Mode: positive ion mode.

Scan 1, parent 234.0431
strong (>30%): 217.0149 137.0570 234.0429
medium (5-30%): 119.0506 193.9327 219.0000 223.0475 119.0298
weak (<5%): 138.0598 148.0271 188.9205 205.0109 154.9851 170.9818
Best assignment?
Ion formula C8H12NO5S+; adduct and structure open. Class: Organic sulfuric acids and derivatives. A better scan would help confirm this. Confidence 0.96. Retention 25 s.
Fragment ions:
- 119.0506 C5H11OS+
- 217.0149 C8H9O5S+
- 234.0429 C8H12NO5S+ (precursor)

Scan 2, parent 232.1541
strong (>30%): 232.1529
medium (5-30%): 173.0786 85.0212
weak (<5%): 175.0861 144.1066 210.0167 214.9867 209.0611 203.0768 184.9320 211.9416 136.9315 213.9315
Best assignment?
Ion formula probably C11H22NO4+. Retention 57 s.

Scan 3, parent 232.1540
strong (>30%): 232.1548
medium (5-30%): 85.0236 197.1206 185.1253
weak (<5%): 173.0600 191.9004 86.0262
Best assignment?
Ion formula C11H22NO4+; adduct and structure open. A better scan would help confirm this. Retention 56 s.

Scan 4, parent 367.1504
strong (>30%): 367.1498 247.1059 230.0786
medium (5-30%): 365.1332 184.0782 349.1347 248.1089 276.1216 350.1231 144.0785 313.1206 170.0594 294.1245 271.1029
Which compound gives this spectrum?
[M+H]+ of C17H22N2O7; a weak lead is Tryptophan 2-C-mannoside, NC(Cc1c(C2OC(CO)C(O)C(O)C2O)[nH]c2ccccc12)C(=O)O or something close to it. Confidence 0.61. Retention 37 s.
Possible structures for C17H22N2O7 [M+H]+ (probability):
- Tryptophan 2-C-mannoside, NC(Cc1c(C2OC(CO)C(O)C(O)C2O)[nH]c2ccccc12)C(=O)O 47%
- none of these 53%
Fragment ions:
- 144.0785 C10H10N+
- 170.0594 C11H8NO+
- 230.0786 C13H12NO3+
- 247.1059 C13H15N2O3+
- 276.1216 C15H18NO4+
- 349.1347 C17H21N2O6+
- 350.1231 C17H20NO7+
- 367.1498 C17H23N2O7+ (precursor)

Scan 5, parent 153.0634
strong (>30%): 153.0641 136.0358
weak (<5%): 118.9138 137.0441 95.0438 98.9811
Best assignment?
Ion formula probably C5H10N2NaO2+. A better scan would help confirm this. Confidence 0.79. Retention 26 s.
Fragment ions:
- 136.0358 C5H7NNaO2+
- 153.0641 C5H10N2NaO2+ (precursor)

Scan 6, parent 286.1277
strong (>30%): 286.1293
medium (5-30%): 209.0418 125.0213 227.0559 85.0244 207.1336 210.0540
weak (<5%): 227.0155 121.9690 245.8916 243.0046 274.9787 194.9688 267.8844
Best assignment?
Ion formula C13H20NO6+; adduct and structure open. A better scan would help confirm this. Confidence 0.97. Retention 30 s.
Fragment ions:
- 125.0213 C6H5O3+
- 209.0418 C10H9O5+
- 227.0559 C10H11O6+
- 286.1293 C13H20NO6+ (precursor)

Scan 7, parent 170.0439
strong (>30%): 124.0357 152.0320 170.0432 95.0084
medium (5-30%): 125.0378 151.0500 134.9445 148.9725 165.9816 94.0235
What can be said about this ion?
Ion formula C7H8NO4+; adduct and structure open. A better scan would help confirm this. Retention 47 s.

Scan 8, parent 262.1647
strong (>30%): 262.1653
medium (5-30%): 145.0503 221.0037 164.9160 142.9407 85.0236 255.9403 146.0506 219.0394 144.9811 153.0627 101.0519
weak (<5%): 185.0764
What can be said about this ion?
Ion formula probably C12H24NO5+. A better scan would help confirm this. Retention 32 s.

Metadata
Sample origin: Homo sapiens
Acquired on: maXis
Study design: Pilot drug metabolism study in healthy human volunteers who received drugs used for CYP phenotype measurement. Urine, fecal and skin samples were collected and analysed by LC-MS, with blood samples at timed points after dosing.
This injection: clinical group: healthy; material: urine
Project: DrugMetabolism
